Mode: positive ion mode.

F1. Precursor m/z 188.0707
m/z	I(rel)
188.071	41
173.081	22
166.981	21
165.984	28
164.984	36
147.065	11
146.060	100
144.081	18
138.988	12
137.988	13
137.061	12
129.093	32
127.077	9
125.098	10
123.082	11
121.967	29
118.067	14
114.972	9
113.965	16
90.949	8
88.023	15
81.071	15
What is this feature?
Ion formula C11H10NO2+; adduct and structure open. Some main peaks are unassigned, so the spectrum may be mixed. Elutes at 1.4 min.

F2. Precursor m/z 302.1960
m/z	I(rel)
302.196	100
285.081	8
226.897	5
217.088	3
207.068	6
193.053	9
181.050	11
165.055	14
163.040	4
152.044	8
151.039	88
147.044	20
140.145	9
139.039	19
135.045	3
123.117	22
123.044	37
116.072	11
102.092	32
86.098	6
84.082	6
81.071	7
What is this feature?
[M+H]+ of C15H27NO5; best candidate, uncertain: CC1(C)CC(OC(=O)CCC(=O)O)CC(C)(C)N1CCO. (p = 0.65). Elutes at 1.3 min.
Fragment ions: 102.092 = C5H12NO+; 123.044 = C7H7O2+; 123.117 = C9H15+; 139.039 = C7H7O3+; 147.044 = C9H7O2+; 151.039 = C8H7O3+; 163.040 = C9H7O3+; 165.055 = C9H9O3+; 302.196 = precursor
Chance of each structure for C15H27NO5 [M+H]+: CC1(C)CC(OC(=O)CCC(=O)O)CC(C)(C)N1CCO, p=0.65; none of these, p=0.35

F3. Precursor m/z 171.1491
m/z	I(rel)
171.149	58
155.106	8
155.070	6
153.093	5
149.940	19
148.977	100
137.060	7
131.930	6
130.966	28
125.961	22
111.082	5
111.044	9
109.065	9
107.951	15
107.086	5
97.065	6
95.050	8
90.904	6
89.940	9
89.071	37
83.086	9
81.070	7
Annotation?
Tentative composition C9H19N2O+. A better scan would help confirm this. Some main peaks are unassigned, so the spectrum may be mixed. Elutes at 1.4 min.

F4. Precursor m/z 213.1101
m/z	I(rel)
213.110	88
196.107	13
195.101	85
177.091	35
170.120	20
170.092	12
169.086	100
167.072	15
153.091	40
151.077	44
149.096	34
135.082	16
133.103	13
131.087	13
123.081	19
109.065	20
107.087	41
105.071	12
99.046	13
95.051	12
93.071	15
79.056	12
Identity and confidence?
Not annotated. Elutes at 1.4 min.

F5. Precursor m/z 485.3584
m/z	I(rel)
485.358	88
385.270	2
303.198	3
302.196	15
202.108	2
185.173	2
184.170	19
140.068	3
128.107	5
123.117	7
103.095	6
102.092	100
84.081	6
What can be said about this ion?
Likely CC1(C)CC(OC(=O)CCC(=O)OC2CC(C)(C)N(CCO)C(C)(C)C2)CC(C)(C)N1CCO (C26H48N2O6, [M+H]+). Likely class: Piperidines. (p = 0.72). Elutes at 1.4 min.
Fragment ions: 84.081 = C5H10N+ tetrahydropyridinium (piperidine type); 102.092 = C5H12NO+; 123.117 = C9H15+; 128.107 = C7H14NO+; 184.170 = C11H22NO+ (*C1CC(C)(C)N(CCO)C(C)(C)C1); 302.196 = C15H28NO5+ (*OC(=O)CCC(=O)OC1CC(C)(C)N(CCO)C(C)(C)C1); 485.358 = precursor
Chance of each structure for C26H48N2O6 [M+H]+: CC1(C)CC(OC(=O)CCC(=O)OC2CC(C)(C)N(CCO)C(C)(C)C2)CC(C)(C)N1CCO, p=0.72; CCON1C(C)(C)CC(OC(=O)CCC(=O)OC2CC(C)(C)N(OCC)C(C)(C)C2)CC1(C)C, p=0.04; none of these, p=0.24

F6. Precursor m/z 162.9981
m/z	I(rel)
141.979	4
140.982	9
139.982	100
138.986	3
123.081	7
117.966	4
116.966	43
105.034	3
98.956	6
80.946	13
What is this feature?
Reads as inorganic or metal-containing ion. (p = 0.80). Elutes at 1.3 min.

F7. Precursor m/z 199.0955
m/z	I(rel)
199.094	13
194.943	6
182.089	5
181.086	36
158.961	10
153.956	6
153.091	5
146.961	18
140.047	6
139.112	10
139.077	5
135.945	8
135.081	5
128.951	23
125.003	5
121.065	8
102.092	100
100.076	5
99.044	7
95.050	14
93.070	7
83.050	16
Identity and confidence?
Tentative composition C10H15O4+. A better scan would help confirm this. Some main peaks are unassigned, so the spectrum may be mixed. Elutes at 1.4 min.

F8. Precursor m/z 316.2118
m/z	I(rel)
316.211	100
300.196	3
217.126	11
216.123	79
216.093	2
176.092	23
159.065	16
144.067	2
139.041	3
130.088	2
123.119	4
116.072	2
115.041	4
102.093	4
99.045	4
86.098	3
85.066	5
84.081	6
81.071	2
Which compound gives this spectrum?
C16H30NO5+; most likely C16H29NO5 as [M+H]+. No structure assigned. A better scan would help confirm this. (p = 0.92). Elutes at 1.3 min.
Fragment ions: 84.081 = C5H10N+; 99.045 = C5H7O2+; 159.065 = C7H11O4+; 176.092 = C7H14NO4+; 216.123 = C10H18NO4+; 316.211 = precursor
Chance of each structure for C16H29NO5 [M+H]+: COC(=O)CCC(=O)OCCN1C(C)(C)CC(O)CC1(C)C, p=0.44; C=C(CC(=O)OC)OOCCN1C(C)(C)CC(O)CC1(C)C, p=0.05; COC(=O)CCC(=O)OCCN1C(C)(C)CCC(O)C1(C)C, p=0.03; none of these, p=0.48

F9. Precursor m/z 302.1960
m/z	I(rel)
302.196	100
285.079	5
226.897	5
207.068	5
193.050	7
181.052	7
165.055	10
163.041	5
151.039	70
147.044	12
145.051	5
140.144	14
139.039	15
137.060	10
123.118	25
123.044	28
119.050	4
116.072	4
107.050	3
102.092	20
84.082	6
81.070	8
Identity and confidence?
[M+H]+ of C15H27NO5; best candidate, uncertain: CC1(C)CC(OC(=O)CCC(=O)O)CC(C)(C)N1CCO. A better scan would help confirm this. (p = 0.66). Elutes at 1.4 min.
Fragment ions: 81.070 = C6H9+; 102.092 = C5H12NO+; 119.050 = C8H7O+; 123.044 = C7H7O2+; 137.060 = C8H9O2+; 139.039 = C7H7O3+; 140.144 = C9H18N+; 147.044 = C9H7O2+; 151.039 = C8H7O3+; 165.055 = C9H9O3+; 302.196 = precursor
Chance of each structure for C15H27NO5 [M+H]+: CC1(C)CC(OC(=O)CCC(=O)O)CC(C)(C)N1CCO, p=0.66; none of these, p=0.34

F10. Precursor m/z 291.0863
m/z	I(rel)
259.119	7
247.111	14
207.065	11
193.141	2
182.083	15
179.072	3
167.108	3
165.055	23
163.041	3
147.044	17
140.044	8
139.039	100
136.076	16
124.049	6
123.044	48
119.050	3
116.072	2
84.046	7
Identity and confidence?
[M+H]+ of C15H14O6; best candidate, uncertain: epicatechin, Oc1cc(O)c2c(c1)OC(c1ccc(O)c(O)c1)C(O)C2. A better scan would help confirm this. (p = 0.57). Elutes at 1.4 min.
Fragment ions: 123.044 = C7H7O2+; 139.039 = C7H7O3+; 147.044 = C9H7O2+; 165.055 = C9H9O3+; 207.065 = C11H11O4+ (C4H4O2 lost)
Chance of each structure for C15H14O6 [M+H]+: epicatechin, Oc1cc(O)c2c(c1)OC(c1ccc(O)c(O)c1)C(O)C2, p=0.57; Oc1cc(O)c(CC2OC2c2ccc(O)c(O)c2)c(O)c1, p=0.03; 2-(2,3-dihydroxyphenyl)-3,4-dihydro-2H-chromene-3,5,7-triol, Oc1cc(O)c2c(c1)OC(c1cccc(O)c1O)C(O)C2, p=0.03; none of these, p=0.37

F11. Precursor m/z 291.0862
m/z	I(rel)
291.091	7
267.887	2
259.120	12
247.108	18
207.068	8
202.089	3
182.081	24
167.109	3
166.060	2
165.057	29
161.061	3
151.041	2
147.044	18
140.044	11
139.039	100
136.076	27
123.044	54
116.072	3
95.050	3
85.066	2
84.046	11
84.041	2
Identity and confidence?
[M+H]+ of C15H14O6; best candidate, uncertain: epicatechin, Oc1cc(O)c2c(c1)OC(c1ccc(O)c(O)c1)C(O)C2. (p = 0.61). Elutes at 1.3 min.
Fragment ions: 123.044 = C7H7O2+; 139.039 = C7H7O3+; 147.044 = C9H7O2+
Chance of each structure for C15H14O6 [M+H]+: epicatechin, Oc1cc(O)c2c(c1)OC(c1ccc(O)c(O)c1)C(O)C2, p=0.61; Oc1cc(O)c(CC2OC2c2ccc(O)c(O)c2)c(O)c1, p=0.03; 2-(2,3-dihydroxyphenyl)-3,4-dihydro-2H-chromene-3,5,7-triol, Oc1cc(O)c2c(c1)OC(c1cccc(O)c1O)C(O)C2, p=0.03; none of these, p=0.33

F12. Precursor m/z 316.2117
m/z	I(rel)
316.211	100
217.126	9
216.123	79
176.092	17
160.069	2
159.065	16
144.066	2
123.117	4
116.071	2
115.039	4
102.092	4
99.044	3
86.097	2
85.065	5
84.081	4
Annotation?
[M+H]+ of C16H29NO5; best candidate, uncertain: COC(=O)CCC(=O)OCCN1C(C)(C)CC(O)CC1(C)C. (p = 0.65). Elutes at 1.4 min.
Fragment ions: 84.081 = C5H10N+; 85.065 = C5H9O+; 102.092 = C5H12NO+; 115.039 = C5H7O3+; 123.117 = C9H15+; 159.065 = C7H11O4+; 176.092 = C7H14NO4+; 216.123 = C10H18NO4+; 316.211 = precursor
Chance of each structure for C16H29NO5 [M+H]+: COC(=O)CCC(=O)OCCN1C(C)(C)CC(O)CC1(C)C, p=0.65; C=C(CC(=O)OC)OOCCN1C(C)(C)CC(O)CC1(C)C, p=0.06; COC(=O)CCC(=O)OCCN1C(C)(C)CCC(O)C1(C)C, p=0.03; none of these, p=0.26

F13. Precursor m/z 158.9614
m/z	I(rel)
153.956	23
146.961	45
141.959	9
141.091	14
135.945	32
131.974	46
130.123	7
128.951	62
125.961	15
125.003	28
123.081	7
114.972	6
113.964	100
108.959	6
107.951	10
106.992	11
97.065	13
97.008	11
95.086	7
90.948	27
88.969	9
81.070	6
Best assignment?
Reads as inorganic or metal-containing ion. (p = 0.80). Elutes at 1.3 min.

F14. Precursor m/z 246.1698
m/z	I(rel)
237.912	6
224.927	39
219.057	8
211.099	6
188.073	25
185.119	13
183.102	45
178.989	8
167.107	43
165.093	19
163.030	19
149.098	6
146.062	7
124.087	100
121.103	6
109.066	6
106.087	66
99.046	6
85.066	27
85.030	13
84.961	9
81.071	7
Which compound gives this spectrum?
Tentative composition C12H24NO4+. Elutes at 1.4 min.

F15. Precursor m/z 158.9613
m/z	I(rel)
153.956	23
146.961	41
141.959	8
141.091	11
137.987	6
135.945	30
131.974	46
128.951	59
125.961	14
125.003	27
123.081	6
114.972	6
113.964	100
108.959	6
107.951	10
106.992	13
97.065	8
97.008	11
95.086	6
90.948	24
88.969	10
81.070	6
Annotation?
Reads as inorganic or metal-containing ion. (p = 0.80). Elutes at 1.4 min.

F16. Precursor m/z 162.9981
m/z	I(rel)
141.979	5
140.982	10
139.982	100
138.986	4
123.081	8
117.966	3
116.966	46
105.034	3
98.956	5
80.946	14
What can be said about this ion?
Reads as inorganic or metal-containing ion. (p = 0.80). Elutes at 1.4 min.

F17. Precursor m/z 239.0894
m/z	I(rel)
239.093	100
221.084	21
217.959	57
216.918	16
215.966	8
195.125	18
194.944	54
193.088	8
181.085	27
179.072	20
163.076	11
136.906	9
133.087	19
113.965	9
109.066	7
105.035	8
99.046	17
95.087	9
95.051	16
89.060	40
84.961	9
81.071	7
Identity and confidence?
Fragments with one fitting formula: 89.060 C4H9O2+. Elutes at 1.4 min.

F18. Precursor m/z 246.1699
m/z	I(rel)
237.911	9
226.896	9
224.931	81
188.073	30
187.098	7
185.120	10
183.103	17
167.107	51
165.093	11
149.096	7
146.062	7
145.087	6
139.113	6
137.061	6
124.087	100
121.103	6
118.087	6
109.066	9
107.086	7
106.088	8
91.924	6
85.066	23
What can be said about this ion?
Tentative composition C12H24NO4+. A better scan would help confirm this. Elutes at 1.3 min.

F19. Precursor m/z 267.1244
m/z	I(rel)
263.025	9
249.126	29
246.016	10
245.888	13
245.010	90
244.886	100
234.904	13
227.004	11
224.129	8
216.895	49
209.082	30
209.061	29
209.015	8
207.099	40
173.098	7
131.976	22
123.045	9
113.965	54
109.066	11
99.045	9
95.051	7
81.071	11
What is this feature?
Fragments with one fitting formula: 123.045 C7H7O2+, 99.045 C5H7O2+. Elutes at 1.4 min.

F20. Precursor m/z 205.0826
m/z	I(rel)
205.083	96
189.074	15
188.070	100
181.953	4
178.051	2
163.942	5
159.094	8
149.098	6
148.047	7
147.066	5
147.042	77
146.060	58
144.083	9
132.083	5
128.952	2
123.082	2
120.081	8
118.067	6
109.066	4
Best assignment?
Tentative composition C10H14NaO3+. Some main peaks are unassigned, so the spectrum may be mixed. Elutes at 1.4 min.

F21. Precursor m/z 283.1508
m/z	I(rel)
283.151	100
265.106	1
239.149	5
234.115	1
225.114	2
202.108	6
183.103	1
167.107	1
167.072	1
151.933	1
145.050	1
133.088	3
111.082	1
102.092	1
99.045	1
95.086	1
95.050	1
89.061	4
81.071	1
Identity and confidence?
Tentative composition C13H24NaO5+. A better scan would help confirm this. Elutes at 1.3 min.

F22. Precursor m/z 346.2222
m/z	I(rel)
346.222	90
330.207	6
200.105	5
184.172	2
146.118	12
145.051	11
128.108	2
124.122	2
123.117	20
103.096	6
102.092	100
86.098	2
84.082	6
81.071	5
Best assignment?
C17H32NO6+; most likely C17H31NO6 as [M+H]+. No structure assigned. A better scan would help confirm this. (p = 0.89). Elutes at 1.3 min.
Fragment ions: 102.092 = C5H12NO+; 123.117 = C9H15+; 146.118 = C7H16NO2+; 346.222 = precursor
Chance of each structure for C17H31NO6 [M+H]+: CC1(C)CC(O)CC(C)(C)N1CCOCCOC(=O)CCC(=O)O (in silico), p=0.12; none of these, p=0.88

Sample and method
Listed for the study as a whole: Homo sapiens, environmental samples
Acquired on: Orbitrap (Q-Exactive)
Preparation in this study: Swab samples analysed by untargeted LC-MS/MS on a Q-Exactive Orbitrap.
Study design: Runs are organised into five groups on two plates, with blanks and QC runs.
Material: swab
MassIVE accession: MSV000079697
